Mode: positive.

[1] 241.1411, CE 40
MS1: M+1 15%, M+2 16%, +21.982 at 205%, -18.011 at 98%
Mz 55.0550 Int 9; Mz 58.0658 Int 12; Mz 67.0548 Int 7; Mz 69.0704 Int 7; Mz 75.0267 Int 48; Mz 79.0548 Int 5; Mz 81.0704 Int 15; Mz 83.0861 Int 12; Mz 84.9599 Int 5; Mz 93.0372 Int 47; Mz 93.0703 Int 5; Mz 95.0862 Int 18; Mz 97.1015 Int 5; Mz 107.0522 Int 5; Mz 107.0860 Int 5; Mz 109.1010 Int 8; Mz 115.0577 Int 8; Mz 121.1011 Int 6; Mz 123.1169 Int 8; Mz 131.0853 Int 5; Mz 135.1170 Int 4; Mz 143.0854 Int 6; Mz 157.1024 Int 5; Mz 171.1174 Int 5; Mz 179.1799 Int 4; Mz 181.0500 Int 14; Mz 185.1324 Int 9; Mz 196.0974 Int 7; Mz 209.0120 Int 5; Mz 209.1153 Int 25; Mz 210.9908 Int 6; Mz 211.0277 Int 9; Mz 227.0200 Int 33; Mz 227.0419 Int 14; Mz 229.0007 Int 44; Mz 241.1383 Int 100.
Precursor loses CH4O to 209.1153. By mass alone: 97.1015 C7H13+, 83.0861 C6H11+, 69.0704 C5H9+, 58.0658 C3H8N+, 55.0550 C4H7+. Eluted at 391 s.

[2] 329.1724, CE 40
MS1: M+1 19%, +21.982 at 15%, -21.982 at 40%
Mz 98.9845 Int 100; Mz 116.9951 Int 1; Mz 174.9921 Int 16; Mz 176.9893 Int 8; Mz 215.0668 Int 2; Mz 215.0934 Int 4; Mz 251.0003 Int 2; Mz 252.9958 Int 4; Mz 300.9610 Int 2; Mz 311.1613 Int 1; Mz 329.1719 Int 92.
Ranked ion formulas (unconfirmed): C13H30O7P+ (score 0.48, explains 47%). Eluted at 392 s.

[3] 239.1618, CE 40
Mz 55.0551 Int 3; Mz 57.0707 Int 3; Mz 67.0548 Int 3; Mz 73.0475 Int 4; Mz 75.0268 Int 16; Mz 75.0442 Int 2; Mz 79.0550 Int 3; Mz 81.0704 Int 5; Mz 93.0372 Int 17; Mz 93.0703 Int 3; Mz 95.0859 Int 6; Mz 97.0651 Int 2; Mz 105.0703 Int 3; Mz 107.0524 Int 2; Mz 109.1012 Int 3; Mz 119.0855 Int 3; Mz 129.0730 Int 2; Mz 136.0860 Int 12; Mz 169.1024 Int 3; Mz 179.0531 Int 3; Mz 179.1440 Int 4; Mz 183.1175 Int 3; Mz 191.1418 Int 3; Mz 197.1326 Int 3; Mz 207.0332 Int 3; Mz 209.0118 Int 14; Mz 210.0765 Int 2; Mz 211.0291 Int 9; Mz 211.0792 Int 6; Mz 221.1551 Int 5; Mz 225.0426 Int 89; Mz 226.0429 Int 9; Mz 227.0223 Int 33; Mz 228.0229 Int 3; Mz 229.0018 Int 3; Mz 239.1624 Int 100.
Likely siloxane background ion. Confidence 0.95. The spectrum may be mixed. Eluted at 391 s.

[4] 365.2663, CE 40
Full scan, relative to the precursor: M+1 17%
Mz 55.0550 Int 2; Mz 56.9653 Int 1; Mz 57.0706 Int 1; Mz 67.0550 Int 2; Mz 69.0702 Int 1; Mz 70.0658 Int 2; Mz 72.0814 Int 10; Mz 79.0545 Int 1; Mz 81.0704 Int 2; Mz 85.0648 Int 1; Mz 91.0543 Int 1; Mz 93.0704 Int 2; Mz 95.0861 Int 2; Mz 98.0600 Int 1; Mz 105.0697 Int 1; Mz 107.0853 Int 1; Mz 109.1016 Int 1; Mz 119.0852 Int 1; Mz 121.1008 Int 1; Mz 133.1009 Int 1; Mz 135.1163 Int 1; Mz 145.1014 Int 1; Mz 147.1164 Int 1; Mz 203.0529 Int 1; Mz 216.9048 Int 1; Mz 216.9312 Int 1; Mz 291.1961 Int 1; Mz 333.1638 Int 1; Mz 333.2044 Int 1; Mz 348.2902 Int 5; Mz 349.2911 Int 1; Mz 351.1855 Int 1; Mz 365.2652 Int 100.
By mass alone: 145.1014 C11H13+, 109.1016 C8H13+, 107.0853 C8H11+, 105.0697 C8H9+, 98.0600 C5H8NO+, 95.0861 C7H11+, 93.0704 C7H9+, 91.0543 C7H7+, 85.0648 C5H9O+, 81.0704 C6H9+, 79.0545 C6H7+, 72.0814 C4H10N+, 70.0658 C4H8N+, 69.0702 C5H9+, 67.0550 C5H7+, 57.0706 C4H9+, 55.0550 C4H7+. Often a marker: 70.0658 (proline immonium); isomers are possible. Eluted at 390 s.

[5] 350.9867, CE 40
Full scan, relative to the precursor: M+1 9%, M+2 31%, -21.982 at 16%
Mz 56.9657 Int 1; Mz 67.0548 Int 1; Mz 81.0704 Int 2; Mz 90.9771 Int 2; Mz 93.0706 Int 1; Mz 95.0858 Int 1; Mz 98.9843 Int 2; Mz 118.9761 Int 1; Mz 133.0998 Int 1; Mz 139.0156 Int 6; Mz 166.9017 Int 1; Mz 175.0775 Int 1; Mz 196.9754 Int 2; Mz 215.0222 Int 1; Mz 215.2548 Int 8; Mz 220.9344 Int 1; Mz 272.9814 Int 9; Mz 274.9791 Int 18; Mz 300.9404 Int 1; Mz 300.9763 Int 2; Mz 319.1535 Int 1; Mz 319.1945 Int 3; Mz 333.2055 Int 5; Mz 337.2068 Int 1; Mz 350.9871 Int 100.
Tentative composition C9H18Cl3NaO4P+. What was isolated is the M+2 isotope of that ion. Eluted at 390 s.

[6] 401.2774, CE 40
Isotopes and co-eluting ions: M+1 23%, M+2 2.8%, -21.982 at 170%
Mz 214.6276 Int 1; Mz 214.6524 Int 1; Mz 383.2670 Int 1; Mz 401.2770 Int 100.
Tentative composition C22H38N2NaO3+. A better scan would help confirm this. Eluted at 392 s.

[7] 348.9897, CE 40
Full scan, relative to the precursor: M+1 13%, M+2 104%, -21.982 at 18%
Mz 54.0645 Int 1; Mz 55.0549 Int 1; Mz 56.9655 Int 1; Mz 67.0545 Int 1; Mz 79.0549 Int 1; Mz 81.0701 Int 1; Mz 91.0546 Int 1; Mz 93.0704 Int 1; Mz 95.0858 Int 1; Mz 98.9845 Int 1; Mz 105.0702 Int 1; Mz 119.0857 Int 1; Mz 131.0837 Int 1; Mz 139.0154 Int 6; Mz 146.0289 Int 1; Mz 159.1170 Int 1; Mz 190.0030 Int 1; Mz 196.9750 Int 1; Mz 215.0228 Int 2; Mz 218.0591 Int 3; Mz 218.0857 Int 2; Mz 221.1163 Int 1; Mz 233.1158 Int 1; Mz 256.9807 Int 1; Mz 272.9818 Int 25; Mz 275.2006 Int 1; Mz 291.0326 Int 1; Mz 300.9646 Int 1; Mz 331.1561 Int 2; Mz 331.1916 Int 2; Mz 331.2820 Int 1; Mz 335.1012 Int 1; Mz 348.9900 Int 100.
[M+Na]+ of C9H18Cl3O4P; a weak lead is Tris(1-chloro-2-propyl)phosphate, CC(CCl)OP(=O)(OC(C)CCl)OC(C)CCl or something close to it. Likely class: Organic phosphoric acids and derivatives. Confidence 0.69. Eluted at 390 s.
Assigned peaks: 55.0549 C4H7+ | 67.0545 C5H7+ | 81.0701 C6H9+ | 93.0704 C7H9+ | 95.0858 C7H11+ | 272.9818 C6H13Cl2NaO4P+ | 291.0326 C9H18Cl2O4P+ | 348.9900 C9H18Cl3NaO4P+ precursor
Structure candidates for C9H18Cl3O4P [M+Na]+, most likely first: Tris(1-chloro-2-propyl)phosphate, CC(CCl)OP(=O)(OC(C)CCl)OC(C)CCl, p=0.44 | Tris(3-chloropropyl) phosphate, O=P(OCCCCl)(OCCCCl)OCCCCl, p=0.07 | bis(1-chloropropan-2-yl) 2-chloropropyl phosphate, CC(Cl)COP(=O)(OC(C)CCl)OC(C)CCl, p=0.06 | Tris(2-chloropropyl) phosphate, CC(Cl)COP(=O)(OCC(C)Cl)OCC(C)Cl, p=0.06 | other, p=0.37

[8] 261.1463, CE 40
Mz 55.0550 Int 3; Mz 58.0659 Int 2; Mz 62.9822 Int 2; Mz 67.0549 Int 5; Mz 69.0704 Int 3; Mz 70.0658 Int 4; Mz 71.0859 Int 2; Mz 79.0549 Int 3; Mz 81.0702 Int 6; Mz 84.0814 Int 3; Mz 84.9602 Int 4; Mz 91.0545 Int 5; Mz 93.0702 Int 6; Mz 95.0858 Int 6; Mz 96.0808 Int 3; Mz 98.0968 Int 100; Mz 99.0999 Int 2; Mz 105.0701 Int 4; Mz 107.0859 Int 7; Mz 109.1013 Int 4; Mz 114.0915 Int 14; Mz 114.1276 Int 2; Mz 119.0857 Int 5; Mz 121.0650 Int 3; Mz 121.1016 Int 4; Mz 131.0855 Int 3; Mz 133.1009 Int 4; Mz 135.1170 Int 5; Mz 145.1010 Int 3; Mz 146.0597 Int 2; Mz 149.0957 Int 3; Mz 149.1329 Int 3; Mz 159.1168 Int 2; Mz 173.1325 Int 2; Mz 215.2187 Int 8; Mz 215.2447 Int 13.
By mass alone: 114.0915 C6H12NO+, 107.0859 C8H11+, 98.0968 C6H12N+, 95.0858 C7H11+, 93.0702 C7H9+, 91.0545 C7H7+, 81.0702 C6H9+. The spectrum may be mixed. Eluted at 390 s.

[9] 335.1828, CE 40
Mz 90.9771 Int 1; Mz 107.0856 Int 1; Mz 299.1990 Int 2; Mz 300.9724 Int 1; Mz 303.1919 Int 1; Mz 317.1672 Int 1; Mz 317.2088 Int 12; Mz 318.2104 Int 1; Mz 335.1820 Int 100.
Tentative composition C17H28NaO5+. The call may need more than this one scan. The spectrum may be mixed. Eluted at 391 s.

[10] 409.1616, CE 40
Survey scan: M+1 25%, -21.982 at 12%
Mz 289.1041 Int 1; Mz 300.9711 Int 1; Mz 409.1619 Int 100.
Tentative composition C22H26NaO6+. A better scan would help confirm this. Eluted at 392 s.

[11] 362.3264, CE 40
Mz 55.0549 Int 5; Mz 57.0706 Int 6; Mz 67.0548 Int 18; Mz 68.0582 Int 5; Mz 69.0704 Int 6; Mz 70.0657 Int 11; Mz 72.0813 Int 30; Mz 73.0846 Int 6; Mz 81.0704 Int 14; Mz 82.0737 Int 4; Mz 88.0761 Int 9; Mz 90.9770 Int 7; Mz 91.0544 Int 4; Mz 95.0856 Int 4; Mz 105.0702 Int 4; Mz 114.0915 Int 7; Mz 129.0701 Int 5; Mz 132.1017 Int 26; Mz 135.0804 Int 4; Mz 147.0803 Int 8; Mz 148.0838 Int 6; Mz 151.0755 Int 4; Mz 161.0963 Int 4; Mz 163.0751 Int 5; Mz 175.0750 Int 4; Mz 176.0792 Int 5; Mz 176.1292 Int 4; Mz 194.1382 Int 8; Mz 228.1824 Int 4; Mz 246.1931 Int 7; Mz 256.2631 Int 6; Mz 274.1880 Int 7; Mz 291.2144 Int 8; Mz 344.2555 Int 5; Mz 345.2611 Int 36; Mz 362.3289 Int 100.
Likely formula C20H44NO4 ([M]+, ion C20H44NO4+). Likely class: Organooxygen compounds. A better scan would help confirm this. Confidence 0.91. The spectrum may be mixed. Eluted at 392 s.
Assigned peaks: 55.0549 C4H7+ | 57.0706 C4H9+ | 67.0548 C5H7+ | 69.0704 C5H9+ | 70.0657 C4H8N+ | 72.0813 C4H10N+ | 81.0704 C6H9+ | 88.0761 C4H10NO+ | 91.0544 C7H7+ | 95.0856 C7H11+ | 105.0702 C8H9+ | 114.0915 C6H12NO+ | 132.1017 C6H14NO2+ | 135.0804 C9H11O+ | 176.1292 C8H18NO3+ | 362.3289 C20H44NO4+ precursor
Structure candidates for C20H44NO4 [M]+, most likely first: CCCCCCCCCCCC[N+](CCO)(CCO)CCOCCO (in silico), p=0.17 | other, p=0.83

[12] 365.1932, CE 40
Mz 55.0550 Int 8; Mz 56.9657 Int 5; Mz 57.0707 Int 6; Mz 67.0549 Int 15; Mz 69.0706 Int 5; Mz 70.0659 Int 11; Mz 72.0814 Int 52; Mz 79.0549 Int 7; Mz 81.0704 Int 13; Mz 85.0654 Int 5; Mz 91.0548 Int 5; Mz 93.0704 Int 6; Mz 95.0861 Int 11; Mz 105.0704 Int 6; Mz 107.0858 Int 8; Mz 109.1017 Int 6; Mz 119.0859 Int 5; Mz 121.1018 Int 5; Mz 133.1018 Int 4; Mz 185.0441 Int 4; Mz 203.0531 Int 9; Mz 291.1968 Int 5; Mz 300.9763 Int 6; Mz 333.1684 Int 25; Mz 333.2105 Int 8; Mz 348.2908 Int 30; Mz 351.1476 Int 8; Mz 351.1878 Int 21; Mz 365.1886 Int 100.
Precursor loses CH4O to 333.1684. By mass alone: 133.1018 C10H13+, 121.1018 C9H13+, 119.0859 C9H11+, 109.1017 C8H13+, 107.0858 C8H11+, 105.0704 C8H9+, 95.0861 C7H11+, 93.0704 C7H9+, 91.0548 C7H7+, 85.0654 C5H9O+, 81.0704 C6H9+, 79.0549 C6H7+, 72.0814 C4H10N+, 70.0659 C4H8N+, 69.0706 C5H9+, 67.0549 C5H7+, 55.0550 C4H7+. Often a marker: 70.0659 (proline immonium); isomers are possible. The spectrum may be mixed. Eluted at 391 s.

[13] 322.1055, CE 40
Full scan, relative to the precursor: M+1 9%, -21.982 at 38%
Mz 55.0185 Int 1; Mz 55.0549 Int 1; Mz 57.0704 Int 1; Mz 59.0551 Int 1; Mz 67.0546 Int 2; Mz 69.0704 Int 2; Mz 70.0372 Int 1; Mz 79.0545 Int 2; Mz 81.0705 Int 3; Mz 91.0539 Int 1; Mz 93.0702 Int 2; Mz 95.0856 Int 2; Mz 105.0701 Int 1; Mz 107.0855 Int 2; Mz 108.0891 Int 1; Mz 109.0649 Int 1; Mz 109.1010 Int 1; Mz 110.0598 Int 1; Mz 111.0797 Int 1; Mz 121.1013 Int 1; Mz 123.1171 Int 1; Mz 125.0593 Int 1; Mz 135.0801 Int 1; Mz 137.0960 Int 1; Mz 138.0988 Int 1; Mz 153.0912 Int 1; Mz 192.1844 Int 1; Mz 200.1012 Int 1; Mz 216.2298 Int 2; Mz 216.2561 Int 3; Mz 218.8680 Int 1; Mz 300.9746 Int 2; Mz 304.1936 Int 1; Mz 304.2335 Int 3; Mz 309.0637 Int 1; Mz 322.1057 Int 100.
By mass alone: 123.1171 C9H15+, 121.1013 C9H13+, 109.1010 C8H13+, 109.0649 C7H9O+, 107.0855 C8H11+, 105.0701 C8H9+, 95.0856 C7H11+, 93.0702 C7H9+, 91.0539 C7H7+, 81.0705 C6H9+, 79.0545 C6H7+, 69.0704 C5H9+, 67.0546 C5H7+, 57.0704 C4H9+, 55.0549 C4H7+, 55.0185 C3H3O+. Often a marker: 91.0539 (benzyl or tropylium); isomers are possible. Eluted at 391 s.

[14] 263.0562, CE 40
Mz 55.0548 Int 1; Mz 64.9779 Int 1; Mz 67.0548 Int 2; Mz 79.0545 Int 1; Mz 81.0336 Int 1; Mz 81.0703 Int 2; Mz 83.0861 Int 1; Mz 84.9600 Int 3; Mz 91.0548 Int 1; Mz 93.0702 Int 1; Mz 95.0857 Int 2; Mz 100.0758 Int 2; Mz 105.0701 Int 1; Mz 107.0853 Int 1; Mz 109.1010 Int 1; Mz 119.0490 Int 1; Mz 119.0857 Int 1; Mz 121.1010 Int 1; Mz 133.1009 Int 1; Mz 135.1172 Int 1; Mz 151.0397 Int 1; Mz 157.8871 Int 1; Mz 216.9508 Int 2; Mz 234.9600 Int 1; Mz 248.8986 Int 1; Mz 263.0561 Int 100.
By mass alone: 121.1010 C9H13+, 119.0857 C9H11+, 109.1010 C8H13+, 107.0853 C8H11+, 105.0701 C8H9+, 93.0702 C7H9+, 91.0548 C7H7+, 81.0336 C5H5O+, 79.0545 C6H7+, 67.0548 C5H7+, 55.0548 C4H7+. Often a marker: 91.0548 (benzyl or tropylium); isomers are possible. Eluted at 391 s.

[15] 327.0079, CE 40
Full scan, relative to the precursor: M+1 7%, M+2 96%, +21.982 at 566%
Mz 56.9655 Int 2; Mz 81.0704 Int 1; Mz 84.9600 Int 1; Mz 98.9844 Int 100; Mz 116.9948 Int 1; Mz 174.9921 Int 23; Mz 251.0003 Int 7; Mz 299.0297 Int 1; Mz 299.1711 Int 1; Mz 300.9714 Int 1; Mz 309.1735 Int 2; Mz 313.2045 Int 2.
Tentative composition C9H19Cl3O4P+. Confidence 0.80. Eluted at 391 s.
Structure candidates for C9H18Cl3O4P [M+H]+, most likely first: Tris(2-chloropropyl) phosphate, CC(Cl)COP(=O)(OCC(C)Cl)OCC(C)Cl, p=0.38 | Tris(1-chloro-2-propyl)phosphate, CC(CCl)OP(=O)(OC(C)CCl)OC(C)CCl, p=0.17 | bis(1-chloropropan-2-yl) 2-chloropropyl phosphate, CC(Cl)COP(=O)(OC(C)CCl)OC(C)CCl, p=0.06 | 1-chloropropan-2-yl bis(2-chloropropyl) phosphate, CC(Cl)COP(=O)(OCC(C)Cl)OC(C)CCl, p=0.04 | Tris(3-chloropropyl) phosphate, O=P(OCCCCl)(OCCCCl)OCCCCl, p=0.04 | other, p=0.31

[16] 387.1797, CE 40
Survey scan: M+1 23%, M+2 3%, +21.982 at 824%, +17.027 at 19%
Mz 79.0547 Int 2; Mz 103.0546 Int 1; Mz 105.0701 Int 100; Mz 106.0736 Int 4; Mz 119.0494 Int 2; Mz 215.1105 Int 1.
Tentatively Cc1ccc(C2OC3COC(c4ccc(C)cc4)OC3C(C(O)CO)O2)cc1 (C22H26O6, [M+H]+). Confidence 0.59. Eluted at 391 s.
Assigned peaks: 105.0701 C8H9+
Structure candidates for C22H26O6 [M+H]+, most likely first: Cc1ccc(C2OC3COC(c4ccc(C)cc4)OC3C(C(O)CO)O2)cc1, p=0.59 | other, p=0.41

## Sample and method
Organism or sample type: Triticum aestivum
Instrument: Thermo Q Exactive HF-X Orbitrap
Method: positive polarity, C18
Material: grain
Extract: 80% methanol
Strain: Zhoumai 22
Run details: sample source: wheat grains; chromatography: Reversed phase; Thermo Hypersil GOLD C18 (100 x 2.1mm, 1.9um)
Title: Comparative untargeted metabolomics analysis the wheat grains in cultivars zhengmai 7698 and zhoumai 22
